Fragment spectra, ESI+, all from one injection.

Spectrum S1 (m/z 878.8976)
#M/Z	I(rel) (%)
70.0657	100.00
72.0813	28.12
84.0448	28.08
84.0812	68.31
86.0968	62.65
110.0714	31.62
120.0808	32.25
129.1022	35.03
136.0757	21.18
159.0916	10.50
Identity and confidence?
By mass alone: 159.0916 C10H11N2+, 120.0808 C8H10N+, 110.0714 C5H8N3+, 86.0968 C5H12N+, 84.0812 C5H10N+, 84.0448 C4H6NO+, 72.0813 C4H10N+, 70.0657 C4H8N+. Commonly read as 120.0808 (phenylalanine immonium), 110.0714 (histidine immonium), 84.0812 (lysine or pipecolate immonium), though other structures fit. It comes off at 5.8 min.

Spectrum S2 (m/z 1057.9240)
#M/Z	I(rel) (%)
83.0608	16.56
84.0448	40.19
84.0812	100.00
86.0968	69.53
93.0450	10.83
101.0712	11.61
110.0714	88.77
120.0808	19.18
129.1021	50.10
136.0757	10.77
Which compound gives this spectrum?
By mass alone: 120.0808 C8H10N+, 110.0714 C5H8N3+, 101.0712 C4H9N2O+, 93.0450 C5H5N2+, 86.0968 C5H12N+, 84.0812 C5H10N+, 84.0448 C4H6NO+, 83.0608 C4H7N2+. Commonly read as 120.0808 (phenylalanine immonium), 110.0714 (histidine immonium), 86.0968 (leucine or isoleucine immonium), though other structures fit. It comes off at 5.9 min.

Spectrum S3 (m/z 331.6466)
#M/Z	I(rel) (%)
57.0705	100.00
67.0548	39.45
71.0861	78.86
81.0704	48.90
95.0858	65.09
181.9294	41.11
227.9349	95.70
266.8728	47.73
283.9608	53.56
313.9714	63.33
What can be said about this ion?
By mass alone: 95.0858 C7H11+, 81.0704 C6H9+, 71.0861 C5H11+, 67.0548 C5H7+, 57.0705 C4H9+. It comes off at 5.8 min.

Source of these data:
Sample origin: Mus musculus
Instrument: Q Exactive Plus
Study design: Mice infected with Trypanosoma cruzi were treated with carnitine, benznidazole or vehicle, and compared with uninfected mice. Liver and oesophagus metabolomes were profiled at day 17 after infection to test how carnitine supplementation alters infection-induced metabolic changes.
Treatment: infected, carnitine
Health: acute Chagas disease
Time: 17 days after infection
Material: liver
Strain: C3H/HeJ
Method: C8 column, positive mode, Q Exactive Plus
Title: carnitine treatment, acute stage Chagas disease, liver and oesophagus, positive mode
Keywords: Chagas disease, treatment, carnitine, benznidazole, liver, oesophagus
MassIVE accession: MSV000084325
